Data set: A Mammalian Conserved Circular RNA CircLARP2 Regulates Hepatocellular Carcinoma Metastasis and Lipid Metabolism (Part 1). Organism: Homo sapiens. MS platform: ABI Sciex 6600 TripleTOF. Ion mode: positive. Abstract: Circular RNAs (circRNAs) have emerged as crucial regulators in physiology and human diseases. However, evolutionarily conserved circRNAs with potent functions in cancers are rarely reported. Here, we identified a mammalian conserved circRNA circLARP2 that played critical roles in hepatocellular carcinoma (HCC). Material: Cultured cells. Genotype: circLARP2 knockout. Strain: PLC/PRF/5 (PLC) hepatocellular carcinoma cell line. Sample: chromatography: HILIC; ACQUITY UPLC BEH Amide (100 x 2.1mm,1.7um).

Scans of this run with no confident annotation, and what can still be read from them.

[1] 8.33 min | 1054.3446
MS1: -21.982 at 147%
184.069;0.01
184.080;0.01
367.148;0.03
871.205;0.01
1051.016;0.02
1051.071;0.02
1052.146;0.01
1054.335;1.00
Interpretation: [M+Na]+ of C38H65NO31; a weak lead is CC(=O)NC1C(O)OC(CO)C(OC2OC(COC3OC(COC4OC(CO)C(O)C(O)C4O)C(O)C(OC4OC(CO)C(O)C(O)C4OC4OC(CO)C(O)C(O)C4O)C3O)C(O)C(O)C2O)C1O or something close to it. This ion alone may not settle the call. (p = 0.50)

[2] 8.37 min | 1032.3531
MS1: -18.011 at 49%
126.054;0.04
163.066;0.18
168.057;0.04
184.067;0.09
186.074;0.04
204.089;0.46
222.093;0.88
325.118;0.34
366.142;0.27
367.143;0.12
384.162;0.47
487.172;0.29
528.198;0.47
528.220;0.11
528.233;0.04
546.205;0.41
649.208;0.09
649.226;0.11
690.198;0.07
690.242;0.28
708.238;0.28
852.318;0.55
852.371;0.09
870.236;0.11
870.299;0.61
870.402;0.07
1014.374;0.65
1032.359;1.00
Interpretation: Ion formula probably C38H66NO31+. (p = 0.63).
Ranked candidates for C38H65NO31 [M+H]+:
  12% Man5GlcNAc-VI, CC(=O)NC1C(O)OC(CO)C(OC2OC(COC3OC(CO)C(O)C(O)C3O)C(O)C(OC3OC(CO)C(O)C(O)C3OC3OC(CO)C(O)C(O)C3OC3OC(CO)C(O)C(O)C3O)C2O)C1O
  4% CC(=O)NC1C(O)OC(CO)C(OC2OC(COC3OC(COC4OC(CO)C(O)C(O)C4OC4OC(CO)C(O)C(O)C4O)C(O)C(O)C3O)C(O)C(OC3OC(CO)C(O)C(O)C3O)C2O)C1O
  4% CC(=O)NC1C(O)OC(CO)C(OC2OC(COC3OC(COC4OC(CO)C(O)C(O)C4O)C(O)C(OC4OC(CO)C(O)C(O)C4O)C3O)C(O)C(O)C2O)C1OC1OC(CO)C(O)C(O)C1O
  4% CC(=O)NC1C(O)OC(CO)C(OC2OC(COC3OC(COC4OC(CO)C(O)C(O)C4O)C(O)C(OC4OC(CO)C(O)C(O)C4OC4OC(CO)C(O)C(O)C4O)C3O)C(O)C(O)C2O)C1O
  4% CC(=O)NC1C(O)OC(CO)C(OC2OC(COC3OC(CO)C(O)C(OC4OC(CO)C(O)C(O)C4OC4OC(CO)C(O)C(O)C4O)C3O)C(O)C(OC3OC(CO)C(O)C(O)C3O)C2O)C1O
  72% other

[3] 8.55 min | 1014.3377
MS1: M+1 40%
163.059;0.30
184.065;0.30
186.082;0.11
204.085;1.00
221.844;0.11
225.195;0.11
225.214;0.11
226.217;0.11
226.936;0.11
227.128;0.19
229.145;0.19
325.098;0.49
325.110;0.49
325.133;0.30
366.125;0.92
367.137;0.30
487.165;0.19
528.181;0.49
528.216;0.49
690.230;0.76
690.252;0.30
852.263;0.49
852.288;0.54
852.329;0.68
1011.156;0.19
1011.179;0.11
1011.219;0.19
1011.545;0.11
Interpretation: Neutral losses: C6H10O5 to 852.288, C12H20O10 to 690.230.

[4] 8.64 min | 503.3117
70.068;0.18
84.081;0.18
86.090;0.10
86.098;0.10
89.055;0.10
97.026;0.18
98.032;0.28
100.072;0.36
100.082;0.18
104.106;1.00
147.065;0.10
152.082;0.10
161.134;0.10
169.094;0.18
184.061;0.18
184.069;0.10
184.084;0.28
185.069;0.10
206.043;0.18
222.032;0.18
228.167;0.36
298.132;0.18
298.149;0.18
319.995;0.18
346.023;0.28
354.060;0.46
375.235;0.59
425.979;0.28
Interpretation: Fragments with one fitting formula: 104.106 C5H14NO+, 86.098 C5H12N+, 84.081 C5H10N+.

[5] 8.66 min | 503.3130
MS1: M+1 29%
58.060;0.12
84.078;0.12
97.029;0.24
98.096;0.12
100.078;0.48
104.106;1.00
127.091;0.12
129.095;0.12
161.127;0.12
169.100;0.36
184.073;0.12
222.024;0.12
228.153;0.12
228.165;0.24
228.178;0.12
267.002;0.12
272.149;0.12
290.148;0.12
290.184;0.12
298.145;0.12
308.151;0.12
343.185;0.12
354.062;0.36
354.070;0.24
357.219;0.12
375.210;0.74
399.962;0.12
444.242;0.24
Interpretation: Neutral losses: C3H9N to 444.242. Fragments with one fitting formula: 104.106 C5H14NO+, 98.096 C6H12N+.

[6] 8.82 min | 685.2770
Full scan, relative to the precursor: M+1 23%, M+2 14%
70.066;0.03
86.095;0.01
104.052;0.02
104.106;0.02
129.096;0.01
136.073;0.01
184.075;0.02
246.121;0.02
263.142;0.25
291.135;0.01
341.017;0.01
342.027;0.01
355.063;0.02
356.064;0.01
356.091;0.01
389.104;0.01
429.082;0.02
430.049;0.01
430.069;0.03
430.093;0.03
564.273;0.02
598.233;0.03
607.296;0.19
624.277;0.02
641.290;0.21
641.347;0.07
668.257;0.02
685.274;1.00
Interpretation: Neutral losses: CO2 to 641.290. Fragments with one fitting formula: 104.106 C5H14NO+, 70.066 C4H8N+.

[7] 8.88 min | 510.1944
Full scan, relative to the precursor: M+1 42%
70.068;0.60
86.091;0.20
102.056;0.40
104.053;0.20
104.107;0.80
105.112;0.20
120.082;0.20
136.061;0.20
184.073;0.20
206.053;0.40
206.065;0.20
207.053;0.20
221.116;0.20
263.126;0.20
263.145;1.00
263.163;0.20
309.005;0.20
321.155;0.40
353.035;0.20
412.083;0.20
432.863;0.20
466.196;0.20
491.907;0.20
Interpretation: Fragments with one fitting formula: 104.107 C5H14NO+, 102.056 C4H8NO2+.

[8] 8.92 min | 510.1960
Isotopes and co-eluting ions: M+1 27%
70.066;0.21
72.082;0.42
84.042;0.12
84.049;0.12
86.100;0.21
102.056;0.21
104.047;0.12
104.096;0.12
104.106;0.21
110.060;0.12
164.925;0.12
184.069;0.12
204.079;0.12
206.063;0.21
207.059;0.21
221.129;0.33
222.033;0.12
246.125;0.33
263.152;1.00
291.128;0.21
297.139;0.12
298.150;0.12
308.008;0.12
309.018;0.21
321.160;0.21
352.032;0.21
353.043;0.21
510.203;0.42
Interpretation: Fragments with one fitting formula: 104.106 C5H14NO+, 102.056 C4H8NO2+, 70.066 C4H8N+.

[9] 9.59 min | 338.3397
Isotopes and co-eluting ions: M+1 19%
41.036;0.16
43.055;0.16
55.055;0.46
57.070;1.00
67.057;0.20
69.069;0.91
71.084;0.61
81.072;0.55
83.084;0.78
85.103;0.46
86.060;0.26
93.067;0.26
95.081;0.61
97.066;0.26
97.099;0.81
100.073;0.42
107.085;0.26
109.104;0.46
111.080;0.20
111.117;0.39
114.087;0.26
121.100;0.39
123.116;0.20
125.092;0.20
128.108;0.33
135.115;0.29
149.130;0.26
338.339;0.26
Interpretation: Composition C22H44NO+; not identified further. This scan alone may not settle the call. Much of the strong signal is not assigned to this ion.

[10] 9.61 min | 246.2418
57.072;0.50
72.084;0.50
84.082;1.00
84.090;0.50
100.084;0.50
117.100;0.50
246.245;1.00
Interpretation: Composition C14H32NO2+; not identified further. This scan alone may not settle the call. The spectrum may be mixed.

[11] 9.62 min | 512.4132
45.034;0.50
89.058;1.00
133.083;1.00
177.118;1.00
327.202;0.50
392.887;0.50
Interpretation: Composition C26H58NO8+; not identified further. This scan alone may not settle the call. Much of the strong signal is not assigned to this ion. The spectrum may be mixed.

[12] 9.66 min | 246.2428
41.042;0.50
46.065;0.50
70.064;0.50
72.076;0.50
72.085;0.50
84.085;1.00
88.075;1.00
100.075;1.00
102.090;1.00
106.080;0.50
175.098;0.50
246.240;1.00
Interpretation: Composition C14H32NO2+; not identified further. This scan alone may not settle the call. (p = 0.92) The spectrum may be mixed.
Ranked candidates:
  27% Myristic acid, CCCCCCCCCCCCCC(=O)O as [M+NH4]+
  20% 2-[decyl(2-hydroxyethyl)amino]ethanol, CCCCCCCCCCN(CCO)CCO as [M+H]+
  53% other

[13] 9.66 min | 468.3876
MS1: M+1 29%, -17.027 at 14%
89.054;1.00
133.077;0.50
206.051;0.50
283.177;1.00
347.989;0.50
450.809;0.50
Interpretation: Ion formula probably C24H54NO7+. This scan alone may not settle the call. Much of the strong signal is not assigned to this ion.

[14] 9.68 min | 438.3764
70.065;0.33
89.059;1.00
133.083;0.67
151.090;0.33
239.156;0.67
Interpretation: Composition C23H52NO6+; not identified further. This scan alone may not settle the call. Much of the strong signal is not assigned to this ion. The spectrum may be mixed.

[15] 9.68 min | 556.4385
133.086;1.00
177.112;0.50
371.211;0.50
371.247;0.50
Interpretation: [M+NH4]+ of C28H58O9; a weak lead is Octaethylene glycol monododecyl ether, CCCCCCCCCCCCOCCOCCOCCOCCOCCOCCOCCOCCO or something close to it. Likely class: Organooxygen compounds. This scan alone may not settle the call. (p = 0.63) The spectrum may be mixed.
Ranked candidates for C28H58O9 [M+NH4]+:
  63% Octaethylene glycol monododecyl ether, CCCCCCCCCCCCOCCOCCOCCOCCOCCOCCOCCOCCO
  37% other
